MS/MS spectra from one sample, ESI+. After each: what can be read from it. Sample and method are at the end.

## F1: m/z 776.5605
184.0764; 100 | 385.2777; 28 | 125.0031; 26 | 86.1004; 26 | 79.0574; 19 | 93.0726; 17 | 91.0572; 17 | 81.0729; 14 | 95.0881; 11 | 105.0729; 9 | 386.2798; 8 | 185.0797; 7 | 131.0888; 6 | 294.3185; 6 C20H40N+ | 119.0886; 6 | 145.1051; 6 | 107.0890; 6 | 83.0885; 6
Annotation?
Tentative composition C45H79NO7P+. Likely class: Glycerophospholipids. A better scan would help confirm this. Retention time: 6.2 min.

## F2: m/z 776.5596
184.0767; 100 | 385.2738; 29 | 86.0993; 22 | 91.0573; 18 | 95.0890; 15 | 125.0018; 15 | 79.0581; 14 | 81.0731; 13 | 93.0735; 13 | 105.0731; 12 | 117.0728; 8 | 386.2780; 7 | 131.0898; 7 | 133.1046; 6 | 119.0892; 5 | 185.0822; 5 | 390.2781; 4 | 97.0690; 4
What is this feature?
Ion formula C45H79NO7P+; adduct and structure open. Likely class: Glycerophospholipids. A better scan would help confirm this. Retention time: 6.3 min.

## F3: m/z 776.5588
184.0762; 100 | 125.0019; 26 | 385.2755; 25 | 86.0992; 20 | 79.0576; 14 | 95.0887; 12 | 93.0736; 12 | 91.0568; 10 | 81.0729; 10 | 185.0771; 8 | 386.2778; 7 | 107.0891; 6 | 119.0896; 6 | 83.0882; 6 | 117.0727; 5 | 145.1046; 5 | 105.0729; 5 | 131.0858; 5 C10H11+
What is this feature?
Ion formula C45H79NO7P+; adduct and structure open. Likely class: Glycerophospholipids. A better scan would help confirm this. Retention time: 6.3 min.

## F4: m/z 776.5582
184.0756; 100 | 385.2751; 23 | 86.0999; 17 | 125.0026; 13 | 93.0721; 12 | 91.0571; 11 | 79.0572; 11 | 81.0734; 9 | 105.0735; 7 | 95.0884; 7 | 145.1047; 6 | 386.2793; 6 | 185.0795; 6 | 119.0886; 5 | 107.0882; 5 | 131.0867; 4 C10H11+ | 294.3187; 4 C20H40N+ | 776.5582; 4 C45H79NO7P+ (precursor)
Best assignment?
Ion formula C45H79NO7P+; adduct and structure open. Likely class: Glycerophospholipids. A better scan would help confirm this. Retention time: 6.4 min.

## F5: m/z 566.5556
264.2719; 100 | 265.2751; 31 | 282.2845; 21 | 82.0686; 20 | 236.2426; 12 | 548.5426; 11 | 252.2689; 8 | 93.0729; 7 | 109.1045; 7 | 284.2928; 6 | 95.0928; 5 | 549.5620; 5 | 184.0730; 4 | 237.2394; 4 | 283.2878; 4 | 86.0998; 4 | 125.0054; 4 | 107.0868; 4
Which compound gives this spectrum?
Tentative composition C36H72NO3+. A better scan would help confirm this. Much of the strong signal is not assigned to this ion. Retention time: 6.5 min.

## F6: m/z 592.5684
262.2553; 100 C18H32N+ | 82.0684; 24 | 263.2601; 20 | 280.2647; 8 C18H34NO+ | 250.2554; 8 C17H32N+ | 96.0841; 7 | 574.5554; 6 C38H72NO2+ (loss of H2O) | 93.0724; 4 | 79.0599; 4 | 81.0730; 3 | 86.0996; 3
What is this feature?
Tentatively the lipid Cer 38:2;O2 (C38H73NO3, [M+H]+). Retention time: 6.5 min.

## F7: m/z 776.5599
184.0763; 100 | 86.1000; 21 | 125.0031; 18 | 385.2757; 17 | 79.0580; 9 | 91.0572; 9 | 185.0791; 7 | 95.0886; 6 | 81.0732; 6 | 93.0733; 6 | 386.2801; 5 | 131.0884; 4 | 294.3171; 4 C20H40N+ | 105.0725; 4 | 392.2931; 4 | 774.6005; 4 | 119.0879; 3 | 107.0895; 3
Annotation?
Tentative composition C45H79NO7P+. Likely class: Glycerophospholipids. A better scan would help confirm this. Retention time: 6.5 min.

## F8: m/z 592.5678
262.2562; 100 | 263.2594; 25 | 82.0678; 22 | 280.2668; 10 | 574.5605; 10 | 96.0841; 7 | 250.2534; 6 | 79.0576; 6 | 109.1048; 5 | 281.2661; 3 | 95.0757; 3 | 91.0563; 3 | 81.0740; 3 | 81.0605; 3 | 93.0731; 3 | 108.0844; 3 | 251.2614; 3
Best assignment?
Ion formula C38H74NO3+; adduct and structure open. Much of the strong signal is not assigned to this ion. Retention time: 6.5 min.

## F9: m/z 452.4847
452.4828; 100 C30H62NO+ (precursor) | 200.2022; 21 C12H26NO+ | 228.2308; 9 C14H30NO+ | 256.2664; 8 C16H34NO+ | 284.2975; 5 C18H38NO+ | 85.0667; 4 | 88.0802; 4 | 230.2370; 3 | 114.0903; 3 C6H12NO+ | 85.1058; 2 | 102.0966; 2 | 96.0841; 2 | 450.5038; 2 | 205.9160; 1 | 116.1063; 1 C6H14NO+
Annotation?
C30H62NO+; most likely C30H61NO as [M+H]+. No structure assigned. Retention time: 6.6 min.
Possible structures for C30H61NO [M+H]+ (probability): N-octadecyldodecanamide, CCCCCCCCCCCCCCCCCCNC(=O)CCCCCCCCCCC, p=46%; 2-decyl-3-methylnonadecanamide, CCCCCCCCCCCCCCCCC(C)C(CCCCCCCCCC)C(N)=O, p=3%; N-hexadecyltetradecanamide, CCCCCCCCCCCCCCCCNC(=O)CCCCCCCCCCCCC, p=3%; something else, p=48%

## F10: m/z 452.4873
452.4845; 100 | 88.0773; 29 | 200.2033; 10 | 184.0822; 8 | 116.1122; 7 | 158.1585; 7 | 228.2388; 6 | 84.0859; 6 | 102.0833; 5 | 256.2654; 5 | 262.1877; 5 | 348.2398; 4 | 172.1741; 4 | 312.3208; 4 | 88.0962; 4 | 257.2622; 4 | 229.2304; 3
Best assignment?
Tentative composition C30H62NO+. A better scan would help confirm this. Retention time: 6.6 min.

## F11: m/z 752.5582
184.0762; 100 | 125.0021; 35 | 86.0995; 31 | 79.0580; 14 | 81.0727; 13 | 95.0895; 12 | 387.2903; 10 C25H39O3+ | 91.0578; 10 | 93.0729; 9 | 185.0788; 9 | 105.0727; 7 | 266.2876; 6 | 107.0880; 6 | 98.9875; 5 | 119.0899; 5 | 389.3085; 5 | 361.2781; 4 | 186.0831; 4
Best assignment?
C43H79NO7P+; most likely C43H78NO7P as [M+H]+. No structure assigned. Likely class: Glycerophospholipids. A better scan would help confirm this. Retention time: 6.7 min.

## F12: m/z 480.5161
480.5163; 100 C32H66NO+ (precursor) | 228.2335; 17 C14H30NO+ | 256.2665; 16 C16H34NO+ | 88.0773; 7 C4H10NO+ | 95.0911; 3 | 229.2387; 3 | 284.3118; 3 | 369.9341; 2 | 97.0733; 2 | 109.0975; 2 | 285.3040; 2 | 135.1236; 2 | 116.1082; 2 C6H14NO+ | 147.1191; 2 | 97.1026; 2 C7H13+ | 125.0027; 2 | 341.3617; 1 | 136.1239; 1
Annotation?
Tentative composition C32H66NO+. Retention time: 7.0 min.
Possible structures for C32H65NO [M+H]+ (probability): N-octadecyltetradecanamide, CCCCCCCCCCCCCCCCCCNC(=O)CCCCCCCCCCCCC, p=39%; N-hexadecylhexadecanamide, CCCCCCCCCCCCCCCCNC(=O)CCCCCCCCCCCCCCC, p=13%; something else, p=48%

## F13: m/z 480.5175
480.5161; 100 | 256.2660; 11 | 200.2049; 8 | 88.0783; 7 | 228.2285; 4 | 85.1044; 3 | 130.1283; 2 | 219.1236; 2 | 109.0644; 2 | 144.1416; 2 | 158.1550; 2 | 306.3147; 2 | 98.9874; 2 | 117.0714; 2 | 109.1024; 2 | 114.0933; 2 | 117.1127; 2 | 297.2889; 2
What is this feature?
Tentative composition C32H66NO+. A better scan would help confirm this. Retention time: 7.0 min.

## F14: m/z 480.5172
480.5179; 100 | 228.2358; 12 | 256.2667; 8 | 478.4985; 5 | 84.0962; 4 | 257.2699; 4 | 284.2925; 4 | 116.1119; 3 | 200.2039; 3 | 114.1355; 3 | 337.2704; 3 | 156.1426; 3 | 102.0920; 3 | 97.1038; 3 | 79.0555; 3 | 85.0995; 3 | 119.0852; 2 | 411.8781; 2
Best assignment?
Tentative composition C32H66NO+. A better scan would help confirm this. Retention time: 7.0 min.

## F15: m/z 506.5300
506.5339; 100 C34H68NO+ (precursor) | 268.3018; 90 C18H38N+ | 256.2676; 22 | 269.3056; 17 | 81.0717; 11 C6H9+ | 257.2676; 9 | 239.2407; 7 | 88.0788; 7 | 97.1017; 6 C7H13+ | 422.4429; 5 | 97.0704; 5 | 478.4975; 4 C32H64NO+ (loss of C2H4) | 102.0932; 4 C5H12NO+ | 142.9169; 4 | 353.2172; 4 | 83.0895; 4 | 147.1119; 4 | 299.1496; 4
Identity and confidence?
C34H68NO+; most likely C34H67NO as [M+H]+. No structure assigned. Retention time: 7.0 min.
Possible structures for C34H67NO [M+H]+ (probability): N-[(Z)-octadec-9-enyl]hexadecanamide, CCCCCCCCC=CCCCCCCCCNC(=O)CCCCCCCCCCCCCCC, p=43%; something else, p=57%

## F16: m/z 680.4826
495.2691; 100 C30H40O4P+ | 327.0798; 77 | 439.2056; 71 C26H32O4P+ | 383.1438; 56 C22H24O4P+ | 551.3287; 42 C34H48O4P+ | 607.3913; 38 C38H56O4P+ (loss of C4H11N) | 496.2717; 24 | 663.4527; 23 C42H64O4P+ (loss of NH3) | 552.3334; 21 | 608.3987; 20 | 664.4555; 19 C41H63NO4P+ (loss of CH4) | 184.0766; 17 | 251.0479; 17 | 328.0782; 14 | 384.1424; 14 | 147.1184; 12 C11H15+ | 440.2093; 9 | 307.1125; 9
Which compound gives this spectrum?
Likely Tris(2,4-di-tert-butylphenyl)phosphate, CC(C)(C)c1ccc(OP(=O)(Oc2ccc(C(C)(C)C)cc2C(C)(C)C)Oc2ccc(C(C)(C)C)cc2C(C)(C)C)c(C(C)(C)C)c1 (C42H63O4P, [M+NH4]+). Likely class: Organic phosphoric acids and derivatives. Retention time: 7.0 min.
Possible structures for C42H63O4P [M+NH4]+ (probability): Tris(2,4-di-tert-butylphenyl)phosphate, CC(C)(C)c1ccc(OP(=O)(Oc2ccc(C(C)(C)C)cc2C(C)(C)C)Oc2ccc(C(C)(C)C)cc2C(C)(C)C)c(C(C)(C)C)c1, p=71%; something else, p=29%

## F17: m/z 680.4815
495.2671; 100 C30H40O4P+ | 439.2060; 75 C26H32O4P+ | 327.0791; 74 | 383.1425; 56 C22H24O4P+ | 551.3304; 39 C34H48O4P+ | 663.4554; 32 C42H64O4P+ (loss of NH3) | 607.3928; 28 C38H56O4P+ (loss of C4H11N) | 496.2726; 22 | 251.0485; 22 | 440.2094; 21 | 552.3309; 17 | 147.1212; 16 | 608.3964; 15 | 664.4596; 12 | 384.1441; 10 | 307.1125; 9 | 184.0767; 8 | 328.0842; 7
What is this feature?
Likely Tris(2,4-di-tert-butylphenyl)phosphate, CC(C)(C)c1ccc(OP(=O)(Oc2ccc(C(C)(C)C)cc2C(C)(C)C)Oc2ccc(C(C)(C)C)cc2C(C)(C)C)c(C(C)(C)C)c1 (C42H63O4P, [M+NH4]+). Likely class: Organic phosphoric acids and derivatives. Retention time: 7.1 min.
Possible structures for C42H63O4P [M+NH4]+ (probability): Tris(2,4-di-tert-butylphenyl)phosphate, CC(C)(C)c1ccc(OP(=O)(Oc2ccc(C(C)(C)C)cc2C(C)(C)C)Oc2ccc(C(C)(C)C)cc2C(C)(C)C)c(C(C)(C)C)c1, p=71%; something else, p=29%

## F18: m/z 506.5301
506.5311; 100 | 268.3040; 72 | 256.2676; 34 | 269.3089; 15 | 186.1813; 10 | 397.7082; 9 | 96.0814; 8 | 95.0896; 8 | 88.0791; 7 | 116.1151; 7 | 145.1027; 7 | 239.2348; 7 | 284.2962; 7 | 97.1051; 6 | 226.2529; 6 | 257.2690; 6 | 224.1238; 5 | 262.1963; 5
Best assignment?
Tentative composition C34H68NO+. A better scan would help confirm this. Much of the strong signal is not assigned to this ion. Retention time: 7.1 min.

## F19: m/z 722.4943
495.2675; 100 C23H44O9P+ | 439.2066; 85 C19H36O9P+ | 327.0805; 72 | 383.1420; 66 | 184.0763; 64 | 685.4364; 51 | 607.3945; 51 C31H60O9P+ | 551.3310; 46 C27H52O9P+ | 663.4542; 35 C35H68O9P+ (loss of C2H5NO) | 496.2709; 32 | 251.0500; 24 | 440.2067; 20 C18H35NO9P+ | 552.3371; 18 | 608.3986; 18 | 686.4435; 17 | 384.1455; 16 | 664.4548; 15 | 147.1195; 15
Which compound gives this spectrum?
Likely the lipid PC 29:1;O2 (C37H72NO10P, [M+H]+). A better scan would help confirm this. Retention time: 7.1 min.

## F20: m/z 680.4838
495.2678; 100 C30H40O4P+ | 327.0797; 70 | 383.1434; 69 C22H24O4P+ | 439.2039; 59 C26H32O4P+ | 607.3941; 54 C38H56O4P+ (loss of C4H11N) | 551.3318; 53 C34H48O4P+ | 663.4557; 32 C42H64O4P+ (loss of NH3) | 496.2717; 29 | 440.2100; 25 | 608.4008; 24 | 251.0495; 24 | 552.3340; 20 | 664.4581; 14 | 147.1198; 14 | 328.0856; 14 | 497.2771; 10 | 184.0774; 10 | 384.1466; 8
Identity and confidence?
Likely Tris(2,4-di-tert-butylphenyl)phosphate, CC(C)(C)c1ccc(OP(=O)(Oc2ccc(C(C)(C)C)cc2C(C)(C)C)Oc2ccc(C(C)(C)C)cc2C(C)(C)C)c(C(C)(C)C)c1 (C42H63O4P, [M+NH4]+). Likely class: Organic phosphoric acids and derivatives. Retention time: 7.1 min.
Possible structures for C42H63O4P [M+NH4]+ (probability): Tris(2,4-di-tert-butylphenyl)phosphate, CC(C)(C)c1ccc(OP(=O)(Oc2ccc(C(C)(C)C)cc2C(C)(C)C)Oc2ccc(C(C)(C)C)cc2C(C)(C)C)c(C(C)(C)C)c1, p=71%; something else, p=29%

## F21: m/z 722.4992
184.0762; 100 | 495.2682; 35 C23H44O9P+ | 439.2042; 30 | 685.4347; 27 | 86.0994; 26 | 327.0810; 23 | 383.1420; 21 | 551.3282; 18 | 125.0025; 17 | 607.3961; 16 C31H60O9P+ | 663.4556; 14 C35H68O9P+ (loss of C2H5NO) | 496.2734; 12 | 251.0498; 9 | 608.3983; 9 C30H59NO9P+ | 440.2075; 8 | 686.4410; 8 | 552.3345; 7 | 328.0836; 7
Annotation?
Likely the lipid PC 29:1;O2 (C37H72NO10P, [M+H]+). Retention time: 7.2 min.

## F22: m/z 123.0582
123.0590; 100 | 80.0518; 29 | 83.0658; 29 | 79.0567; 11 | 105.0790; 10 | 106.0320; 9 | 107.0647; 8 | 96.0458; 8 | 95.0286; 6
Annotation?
Mass differences fit NH3 to 106.0320, HNCO to 80.0518. No formula scored well. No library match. Retention time: 7.6 min.

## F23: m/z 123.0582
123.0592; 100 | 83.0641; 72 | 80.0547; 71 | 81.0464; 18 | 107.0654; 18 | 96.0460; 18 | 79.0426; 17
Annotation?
Fragments with one fitting formula: 96.0460 C5H6NO+, 81.0464 C4H5N2+. No formula scored well. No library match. Retention time: 7.6 min.

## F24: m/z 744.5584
184.0762; 100 | 86.0996; 32 | 125.0030; 21 | 603.5376; 12 C39H71O4+ | 81.0734; 10 | 95.0885; 10 | 109.1039; 5 | 93.0735; 5 | 83.0883; 5 | 185.0786; 5 | 306.2825; 5 C20H36NO+ | 79.0571; 4 | 85.1048; 4 | 604.5420; 4 | 104.1101; 3
Best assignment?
Ion formula C41H79NO8P+; adduct and structure open. Likely class: Glycerophospholipids. A better scan would help confirm this. Retention time: 7.6 min.

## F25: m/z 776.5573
184.0760; 100 | 86.0996; 27 | 125.0030; 19 | 79.0576; 15 | 91.0575; 14 | 385.2753; 14 | 93.0728; 12 | 105.0720; 11 | 81.0732; 10 | 95.0891; 9 | 131.0881; 7 | 387.2907; 5 C25H39O3+ | 119.0887; 5 | 185.0788; 5 | 83.0892; 5 | 294.3182; 5 C20H40N+ | 386.2776; 5 | 109.1055; 4
Identity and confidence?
Tentative composition C45H79NO7P+. Likely class: Glycerophospholipids. A better scan would help confirm this. Retention time: 7.7 min.

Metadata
Sample origin: Mus musculus
MS platform: maXis
Health: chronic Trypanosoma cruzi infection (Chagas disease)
Material: heart tissue
Data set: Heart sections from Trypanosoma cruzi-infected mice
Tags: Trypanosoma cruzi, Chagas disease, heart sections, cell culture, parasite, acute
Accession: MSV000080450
